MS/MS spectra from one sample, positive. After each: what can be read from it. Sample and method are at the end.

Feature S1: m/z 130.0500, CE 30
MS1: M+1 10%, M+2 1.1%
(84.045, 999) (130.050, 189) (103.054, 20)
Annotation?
Precursor loses CH2O2 to 84.045. Ion C5H8NO3+, likely [M+H]+ of C5H7NO3; structure open. Retention time: 185 s.
Structure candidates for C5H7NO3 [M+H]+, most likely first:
  Pyroglutamic acid, O=C1CCC(C(=O)O)N1, p=15%
  none of these, p=85%

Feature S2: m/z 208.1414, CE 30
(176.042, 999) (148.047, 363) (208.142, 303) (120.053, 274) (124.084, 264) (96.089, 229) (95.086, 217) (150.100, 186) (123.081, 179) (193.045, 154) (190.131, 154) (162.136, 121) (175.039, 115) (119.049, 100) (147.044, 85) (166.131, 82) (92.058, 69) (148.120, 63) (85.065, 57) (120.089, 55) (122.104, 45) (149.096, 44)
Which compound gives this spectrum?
Precursor loses H2O to 190.131, CH2O2 to 162.136. Ion formula C13H19O2+; adduct and structure open. What was isolated is the M+1 isotope of that ion. Retention time: 186 s.

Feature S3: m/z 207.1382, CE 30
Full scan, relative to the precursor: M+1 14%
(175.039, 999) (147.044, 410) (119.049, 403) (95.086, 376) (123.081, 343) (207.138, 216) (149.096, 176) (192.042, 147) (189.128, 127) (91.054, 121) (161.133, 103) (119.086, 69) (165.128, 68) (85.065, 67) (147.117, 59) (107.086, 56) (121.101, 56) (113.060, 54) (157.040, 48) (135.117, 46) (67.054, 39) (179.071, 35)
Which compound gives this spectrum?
Precursor loses H2O to 189.128, CH2O2 to 161.133. Peaks explained: 189.128 C13H17O+, 149.096 C10H13O+, 123.081 C8H11O+, 119.049 C8H7O+, 95.086 C7H11+, 91.054 C7H7+. Ion formula C13H19O2+; adduct and structure open. Retention time: 186 s.

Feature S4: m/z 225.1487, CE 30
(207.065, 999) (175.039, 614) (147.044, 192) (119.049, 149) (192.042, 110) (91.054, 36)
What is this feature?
Ion formula C13H21O3+; adduct and structure open. A better scan would help confirm this. Much of the strong signal is not assigned to this ion. The spectrum may be mixed. Retention time: 187 s.

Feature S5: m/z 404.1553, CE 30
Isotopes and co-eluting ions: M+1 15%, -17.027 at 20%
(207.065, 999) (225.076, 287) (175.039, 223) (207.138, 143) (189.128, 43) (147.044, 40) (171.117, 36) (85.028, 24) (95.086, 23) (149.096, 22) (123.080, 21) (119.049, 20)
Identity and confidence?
Peaks explained: 225.076 C11H13O5+, 207.138 C13H19O2+, 207.065 C11H11O4+, 175.039 C10H7O3+. Tentatively Sinapic acid O-glucoside, COc1cc(C=CC(=O)O)cc(OC)c1OC1OC(CO)C(O)C(O)C1O or a related isomer (C17H22O10, [M+NH4]+). Retention time: 188 s.
Structure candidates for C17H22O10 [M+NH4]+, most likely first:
  Sinapic acid O-glucoside, COc1cc(C=CC(=O)O)cc(OC)c1OC1OC(CO)C(O)C(O)C1O, p=38%
  Sinapoylhexoside, COc1cc(C=CC(=O)OC2OC(CO)C(O)C(O)C2O)cc(OC)c1O, p=38%
  none of these, p=24%

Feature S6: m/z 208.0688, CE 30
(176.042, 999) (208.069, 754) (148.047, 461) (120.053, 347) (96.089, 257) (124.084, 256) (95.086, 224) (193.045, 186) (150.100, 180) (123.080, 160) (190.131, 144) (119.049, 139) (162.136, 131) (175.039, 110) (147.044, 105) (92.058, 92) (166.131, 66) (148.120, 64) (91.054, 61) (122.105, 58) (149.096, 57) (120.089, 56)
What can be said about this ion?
Precursor loses CH4O to 176.042, C2H4O2 to 148.047. Ion formula C11H11O4+; adduct and structure open. What was isolated is the M+1 isotope of that ion. The spectrum may be mixed. Retention time: 188 s.

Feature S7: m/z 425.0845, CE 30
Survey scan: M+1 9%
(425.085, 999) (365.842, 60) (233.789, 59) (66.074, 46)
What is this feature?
Ion formula probably C20H18NaO9+. A better scan would help confirm this. Retention time: 189 s.

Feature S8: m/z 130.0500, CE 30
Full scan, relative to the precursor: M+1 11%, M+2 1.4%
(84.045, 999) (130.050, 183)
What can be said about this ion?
Precursor loses CH2O2 to 84.045. Ion C5H8NO3+, likely [M+H]+ of C5H7NO3; structure open. A better scan would help confirm this. Retention time: 189 s.
Structure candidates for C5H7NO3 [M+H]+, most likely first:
  Pyroglutamic acid, O=C1CCC(C(=O)O)N1, p=27%
  2-methylidene-1,3-oxazolidine-4-carboxylic acid, C=C1NC(C(=O)O)CO1, p=4%
  6-oxa-1-azabicyclo[3.1.0]hexane-2-carboxylic acid, O=C(O)C1CCC2ON21, p=3%
  none of these, p=66%

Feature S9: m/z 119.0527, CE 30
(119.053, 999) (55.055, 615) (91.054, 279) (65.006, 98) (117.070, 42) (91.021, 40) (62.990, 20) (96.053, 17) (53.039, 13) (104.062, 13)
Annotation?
Ion C5H11OS+, likely [M+H]+ of C5H10OS; structure open. Retention time: 189 s.

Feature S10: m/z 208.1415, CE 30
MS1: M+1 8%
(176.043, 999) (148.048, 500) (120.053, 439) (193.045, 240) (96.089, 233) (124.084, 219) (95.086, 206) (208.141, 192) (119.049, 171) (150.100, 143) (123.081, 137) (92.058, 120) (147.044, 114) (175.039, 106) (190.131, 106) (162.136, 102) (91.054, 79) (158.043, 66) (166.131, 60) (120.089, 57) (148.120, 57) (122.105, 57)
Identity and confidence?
Precursor loses H2O to 190.131, CH2O2 to 162.136. Ion formula C13H19O2+; adduct and structure open. What was isolated is the M+1 isotope of that ion. Retention time: 189 s.

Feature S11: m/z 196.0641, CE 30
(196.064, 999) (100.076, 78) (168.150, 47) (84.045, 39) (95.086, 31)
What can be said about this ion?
Likely MES, O=S(=O)(O)CCN1CCOCC1 (C6H13NO4S, [M+H]+). The spectrum may be mixed. Retention time: 189 s.
Structure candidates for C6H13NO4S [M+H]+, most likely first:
  MES, O=S(=O)(O)CCN1CCOCC1, p=71%
  none of these, p=29%

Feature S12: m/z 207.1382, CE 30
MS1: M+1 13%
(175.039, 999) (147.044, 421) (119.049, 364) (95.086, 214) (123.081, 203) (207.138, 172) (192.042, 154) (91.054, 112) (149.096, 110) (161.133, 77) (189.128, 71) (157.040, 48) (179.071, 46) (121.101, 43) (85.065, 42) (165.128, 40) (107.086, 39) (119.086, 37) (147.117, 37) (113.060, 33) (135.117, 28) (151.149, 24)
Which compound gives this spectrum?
Fragment formulas: 161.133 C12H17+, 149.096 C10H13O+, 123.081 C8H11O+, 119.049 C8H7O+, 95.086 C7H11+, 91.054 C7H7+. Ion formula C13H19O2+; adduct and structure open. Retention time: 190 s.

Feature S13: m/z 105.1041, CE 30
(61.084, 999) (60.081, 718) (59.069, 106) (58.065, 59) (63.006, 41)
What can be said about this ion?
Small ions: 60.081 C3H10N+, 58.065 C3H8N+. No formula scored well. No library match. The spectrum may be mixed. Retention time: 190 s.

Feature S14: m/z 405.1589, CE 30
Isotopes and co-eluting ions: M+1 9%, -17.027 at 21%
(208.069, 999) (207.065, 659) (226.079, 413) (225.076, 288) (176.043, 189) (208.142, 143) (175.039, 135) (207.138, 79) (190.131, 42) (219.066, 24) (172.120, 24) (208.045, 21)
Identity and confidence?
Ion formula C17H26NO10+; adduct and structure open. What was isolated is the M+1 isotope of that ion. Retention time: 190 s.

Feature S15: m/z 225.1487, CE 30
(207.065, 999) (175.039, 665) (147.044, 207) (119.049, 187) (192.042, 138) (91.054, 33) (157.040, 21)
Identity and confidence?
Ion formula C13H21O3+; adduct and structure open. A better scan would help confirm this. Much of the strong signal is not assigned to this ion. The spectrum may be mixed. Retention time: 191 s.

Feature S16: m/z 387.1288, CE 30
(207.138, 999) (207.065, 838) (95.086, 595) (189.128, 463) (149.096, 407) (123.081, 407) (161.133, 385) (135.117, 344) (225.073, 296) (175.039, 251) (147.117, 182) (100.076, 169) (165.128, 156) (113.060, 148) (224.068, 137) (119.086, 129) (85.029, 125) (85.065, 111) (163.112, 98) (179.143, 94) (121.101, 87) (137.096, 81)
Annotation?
Precursor loses C6H12O6 to 207.065. Main product ions: 207.138 C13H19O2+, 207.065 C11H11O4+. Tentatively Sinapoylhexoside, COc1cc(C=CC(=O)OC2OC(CO)C(O)C(O)C2O)cc(OC)c1O or a related isomer (C17H22O10, [M+H]+). The spectrum may be mixed. Retention time: 191 s.

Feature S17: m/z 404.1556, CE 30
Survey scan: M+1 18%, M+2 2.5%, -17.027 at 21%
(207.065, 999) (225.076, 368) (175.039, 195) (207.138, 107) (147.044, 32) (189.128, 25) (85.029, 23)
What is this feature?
Tentatively Sinapic acid O-glucoside, COc1cc(C=CC(=O)O)cc(OC)c1OC1OC(CO)C(O)C(O)C1O or a related isomer (C17H22O10, [M+NH4]+). Retention time: 191 s.
Structure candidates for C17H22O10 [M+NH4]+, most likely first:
  Sinapic acid O-glucoside, COc1cc(C=CC(=O)O)cc(OC)c1OC1OC(CO)C(O)C(O)C1O, p=38%
  Sinapoylhexoside, COc1cc(C=CC(=O)OC2OC(CO)C(O)C(O)C2O)cc(OC)c1O, p=38%
  none of these, p=24%

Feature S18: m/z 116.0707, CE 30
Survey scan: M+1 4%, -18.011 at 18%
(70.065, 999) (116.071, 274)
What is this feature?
Precursor loses CH2O2 to 70.065. Ion C5H10NO2+, likely [M+H]+ of C5H9NO2; structure open. Retention time: 191 s.
Structure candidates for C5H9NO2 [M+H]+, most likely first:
  Proline, O=C(O)C1CCCN1, p=36%
  none of these, p=64%

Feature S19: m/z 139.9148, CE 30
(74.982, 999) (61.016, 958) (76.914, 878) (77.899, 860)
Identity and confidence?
Likely inorganic or metal-containing ion. Retention time: 192 s.

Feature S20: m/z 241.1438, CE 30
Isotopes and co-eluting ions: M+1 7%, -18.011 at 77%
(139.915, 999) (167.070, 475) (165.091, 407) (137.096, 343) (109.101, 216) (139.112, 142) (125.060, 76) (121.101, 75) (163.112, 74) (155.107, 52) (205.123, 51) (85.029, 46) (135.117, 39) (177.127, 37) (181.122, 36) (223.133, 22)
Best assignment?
Precursor loses C5H8O4 to 109.101. Ion C13H21O4+, likely [M+H]+ of C13H20O4; structure open. Retention time: 192 s.

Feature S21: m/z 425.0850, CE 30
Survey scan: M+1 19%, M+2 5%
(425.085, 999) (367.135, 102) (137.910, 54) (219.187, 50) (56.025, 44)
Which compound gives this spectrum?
Ion formula C17H22KO10+; adduct and structure open. This ion alone may not settle the call. Retention time: 192 s.

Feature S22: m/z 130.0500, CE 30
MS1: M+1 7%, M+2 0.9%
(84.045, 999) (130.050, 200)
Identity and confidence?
Precursor loses CH2O2 to 84.045. Ion formula C5H8NO3+; adduct and structure open. A better scan would help confirm this. Retention time: 192 s.
Structure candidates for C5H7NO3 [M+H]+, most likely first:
  Pyroglutamic acid, O=C1CCC(C(=O)O)N1, p=30%
  (3-methyl-4-oxoazetidin-2-yl) formate, CC1C(=O)NC1OC=O, p=4%
  none of these, p=66%

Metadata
Source: Arabidopsis thaliana
Mass spectrometer: Thermo Q Exactive HF hybrid Orbitrap
Method: HILIC amide, positive mode
Material: plant tissue
Dataset: Arabidopsis Nit1 knockout metabolomics
